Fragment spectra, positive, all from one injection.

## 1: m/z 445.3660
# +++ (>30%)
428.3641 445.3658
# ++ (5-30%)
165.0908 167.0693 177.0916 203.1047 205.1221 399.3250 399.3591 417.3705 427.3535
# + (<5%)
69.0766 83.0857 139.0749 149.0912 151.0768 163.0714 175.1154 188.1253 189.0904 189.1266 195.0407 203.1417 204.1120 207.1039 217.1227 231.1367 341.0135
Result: Precursor loses CO to 417.3705, C2H6O to 399.3250. Composition C29H49O3+; not identified further. A better scan would help confirm this. RT 4.5 min.

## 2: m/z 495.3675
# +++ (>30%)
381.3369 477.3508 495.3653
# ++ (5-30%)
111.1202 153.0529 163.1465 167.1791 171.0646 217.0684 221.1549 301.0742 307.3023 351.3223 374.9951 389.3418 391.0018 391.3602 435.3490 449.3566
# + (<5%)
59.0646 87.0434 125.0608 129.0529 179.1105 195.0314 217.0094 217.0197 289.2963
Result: Precursor loses C2H4O2 to 435.3490. By mass alone: 167.1791 C12H23+, 125.0608 C7H9O2+, 87.0434 C4H7O2+. RT 4.3 min.

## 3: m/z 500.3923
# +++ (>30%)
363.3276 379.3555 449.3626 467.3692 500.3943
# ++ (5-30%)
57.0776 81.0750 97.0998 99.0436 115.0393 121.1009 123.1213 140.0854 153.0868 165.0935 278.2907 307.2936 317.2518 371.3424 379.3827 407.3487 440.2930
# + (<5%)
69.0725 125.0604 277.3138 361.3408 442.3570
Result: By mass alone: 125.0604 C7H9O2+, 121.1009 C9H13+, 115.0393 C5H7O3+. RT 4.5 min.

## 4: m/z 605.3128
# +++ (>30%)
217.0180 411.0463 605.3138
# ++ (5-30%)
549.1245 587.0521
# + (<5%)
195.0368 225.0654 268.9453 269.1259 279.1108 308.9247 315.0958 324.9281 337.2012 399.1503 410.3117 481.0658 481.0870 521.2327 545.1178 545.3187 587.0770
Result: Main product ions: 399.1503 C19H29O5P2+, 217.0180 C8H11O3P2+. [M+H]+ of C33H50O6P2; best candidate, uncertain: Bis (2,4-di-tert-butylphenyl) pentaerythritol diphosphite, CC(C)(C)c1ccc(OP2OCC3(CO2)COP(Oc2ccc(C(C)(C)C)cc2C(C)(C)C)OC3)c(C(C)(C)C)c1. RT 4.7 min.

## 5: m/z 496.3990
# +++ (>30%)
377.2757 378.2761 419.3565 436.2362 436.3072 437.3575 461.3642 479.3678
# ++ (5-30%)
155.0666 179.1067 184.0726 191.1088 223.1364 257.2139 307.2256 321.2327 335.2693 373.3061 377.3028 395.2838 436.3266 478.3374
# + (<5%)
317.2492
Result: Precursor loses H2O + NH3 to 461.3642. Best ion formula, uncertain: C29H54NO5+. Another ion of the same compound would help confirm this. RT 4.4 min.

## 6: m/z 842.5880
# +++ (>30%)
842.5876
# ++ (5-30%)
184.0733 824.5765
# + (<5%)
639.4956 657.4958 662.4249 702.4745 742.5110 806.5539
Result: Precursor loses H2O to 824.5765. Best ion formula, uncertain: C46H85NO10P+. A better scan would help confirm this. RT 4.5 min.

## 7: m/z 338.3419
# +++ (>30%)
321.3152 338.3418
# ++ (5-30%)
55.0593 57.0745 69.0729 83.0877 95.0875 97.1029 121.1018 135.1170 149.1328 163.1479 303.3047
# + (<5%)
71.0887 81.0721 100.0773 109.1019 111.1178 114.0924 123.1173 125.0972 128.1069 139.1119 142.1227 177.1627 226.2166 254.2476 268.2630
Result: Precursor loses NH3 to 321.3152, H2O + NH3 to 303.3047. Assigned ions: 321.3152 C22H41O+, 303.3047 C22H39+, 149.1328 C11H17+, 135.1170 C10H15+. A weak lead: FA 22:1 amide, C22H43NO, [M+H]+. RT 4.5 min.

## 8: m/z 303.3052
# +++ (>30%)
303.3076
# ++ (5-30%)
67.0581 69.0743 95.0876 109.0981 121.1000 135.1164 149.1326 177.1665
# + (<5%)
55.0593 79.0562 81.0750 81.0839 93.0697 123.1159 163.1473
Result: By mass alone: 149.1326 C11H17+, 135.1164 C10H15+, 93.0697 C7H9+. RT 4.5 min.

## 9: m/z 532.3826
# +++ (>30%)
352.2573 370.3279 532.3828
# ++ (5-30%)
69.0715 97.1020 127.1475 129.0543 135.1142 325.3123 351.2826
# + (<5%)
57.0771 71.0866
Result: By mass alone: 127.1475 C9H19+, 97.1020 C7H13+, 71.0866 C5H11+. RT 4.3 min.

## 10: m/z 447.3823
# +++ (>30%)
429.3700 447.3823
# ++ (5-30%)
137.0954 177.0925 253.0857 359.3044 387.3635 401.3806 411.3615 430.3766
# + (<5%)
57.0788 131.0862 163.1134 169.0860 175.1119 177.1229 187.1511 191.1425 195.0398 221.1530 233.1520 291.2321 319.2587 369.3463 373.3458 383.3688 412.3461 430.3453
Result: Precursor loses 2 H2O to 411.3615, C2H4O2 to 387.3635. Best ion formula, uncertain: C29H51O3+. A better scan would help confirm this. RT 4.5 min.

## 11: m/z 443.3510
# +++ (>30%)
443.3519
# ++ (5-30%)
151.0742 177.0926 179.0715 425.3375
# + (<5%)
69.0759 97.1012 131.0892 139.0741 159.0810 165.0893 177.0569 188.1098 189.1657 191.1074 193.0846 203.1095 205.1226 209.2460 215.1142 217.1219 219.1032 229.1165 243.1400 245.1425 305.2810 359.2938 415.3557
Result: Fragments: 359.2938 C24H39O2+, 217.1219 C14H17O2+, 205.1226 C13H17O2+, 191.1074 C12H15O2+, 179.0715 C10H11O3+, 159.0810 C11H11O+. Best ion formula, uncertain: C29H47O3+. RT 4.5 min.

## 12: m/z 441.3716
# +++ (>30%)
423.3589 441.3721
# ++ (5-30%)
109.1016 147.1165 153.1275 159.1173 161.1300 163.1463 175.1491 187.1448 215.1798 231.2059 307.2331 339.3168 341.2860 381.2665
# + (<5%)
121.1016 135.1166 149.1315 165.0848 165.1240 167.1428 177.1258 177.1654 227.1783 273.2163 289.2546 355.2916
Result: Peaks explained: 341.2860 C24H37O+, 215.1798 C16H23+, 175.1491 C13H19+, 159.1173 C12H15+, 153.1275 C10H17O+, 109.1016 C8H13+. Composition C30H49O2+; not identified further. RT 4.3 min.

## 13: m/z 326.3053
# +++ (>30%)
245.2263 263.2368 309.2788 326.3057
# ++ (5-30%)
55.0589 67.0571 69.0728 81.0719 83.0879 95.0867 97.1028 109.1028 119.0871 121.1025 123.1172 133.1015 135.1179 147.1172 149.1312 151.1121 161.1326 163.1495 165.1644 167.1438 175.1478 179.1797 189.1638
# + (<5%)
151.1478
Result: Precursor loses NH3 to 309.2788. Fragment formulas: 309.2788 C20H37O2+, 263.2368 C18H31O+. C20H40NO2+; most likely C20H36O2 as [M+NH4]+. No structure assigned. Likely class: Fatty Acyls. RT 4.6 min.

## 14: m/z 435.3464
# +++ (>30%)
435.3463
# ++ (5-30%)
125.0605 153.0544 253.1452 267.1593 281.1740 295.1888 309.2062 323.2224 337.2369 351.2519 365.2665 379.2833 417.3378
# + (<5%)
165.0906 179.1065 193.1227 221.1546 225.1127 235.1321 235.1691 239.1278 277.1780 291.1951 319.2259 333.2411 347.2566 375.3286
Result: Precursor loses H2O to 417.3378, C4H8 to 379.2833. Best ion formula, uncertain: C27H47O4+. RT 4.5 min.

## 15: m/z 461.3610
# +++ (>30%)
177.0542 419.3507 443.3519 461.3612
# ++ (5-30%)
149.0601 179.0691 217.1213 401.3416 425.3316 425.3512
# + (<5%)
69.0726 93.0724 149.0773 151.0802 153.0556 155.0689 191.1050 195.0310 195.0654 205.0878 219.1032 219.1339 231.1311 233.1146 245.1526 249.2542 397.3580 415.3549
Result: Precursor loses H2O to 443.3519, C2H2O to 419.3507. C29H49O4+; most likely C29H48O4 as [M+H]+. No structure assigned. RT 4.4 min.
Structure candidates for C29H48O4 [M+H]+, most likely first: Cc1c(O)c(C)c(C(=O)O)c2c1CCC(C)(CCCC(C)CCCC(C)CCCC(C)C)O2 0.06 | Cc1c(C)c2c(c(C(=O)O)c1O)CCC(C)(CCCC(C)CCCC(C)CCCC(C)C)O2 0.05 | something else 0.89

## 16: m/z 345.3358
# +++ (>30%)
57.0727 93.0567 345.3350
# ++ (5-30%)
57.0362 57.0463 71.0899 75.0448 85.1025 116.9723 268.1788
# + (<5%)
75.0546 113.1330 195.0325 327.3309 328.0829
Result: By mass alone: 113.1330 C8H17+, 75.0546 C2H7N2O+, 75.0448 C3H7O2+. RT 4.3 min.

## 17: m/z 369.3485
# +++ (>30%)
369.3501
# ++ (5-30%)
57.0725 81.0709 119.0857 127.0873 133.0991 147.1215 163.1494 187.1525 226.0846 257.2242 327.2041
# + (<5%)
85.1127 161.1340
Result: Best ion formula, uncertain: C22H45N2O2+. Possibly formed in the source. RT 4.7 min.

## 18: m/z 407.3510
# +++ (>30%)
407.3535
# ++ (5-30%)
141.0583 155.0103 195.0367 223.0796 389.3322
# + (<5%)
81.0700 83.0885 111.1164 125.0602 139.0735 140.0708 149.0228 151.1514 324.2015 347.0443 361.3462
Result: By mass alone: 125.0602 C7H9O2+, 111.1164 C8H15+, 81.0700 C6H9+. RT 4.5 min.

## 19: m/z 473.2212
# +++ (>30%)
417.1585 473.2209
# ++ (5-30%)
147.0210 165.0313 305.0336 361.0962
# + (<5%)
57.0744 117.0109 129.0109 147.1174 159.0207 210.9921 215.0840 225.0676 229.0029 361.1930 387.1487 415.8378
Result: Precursor loses C4H8 to 417.1585. Formula candidates: C23H39O6P2+, score 0.34. RT 4.6 min.

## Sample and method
Study organism: Homo sapiens/Rattus norvegicus
Method: QTOF positive mode
Study: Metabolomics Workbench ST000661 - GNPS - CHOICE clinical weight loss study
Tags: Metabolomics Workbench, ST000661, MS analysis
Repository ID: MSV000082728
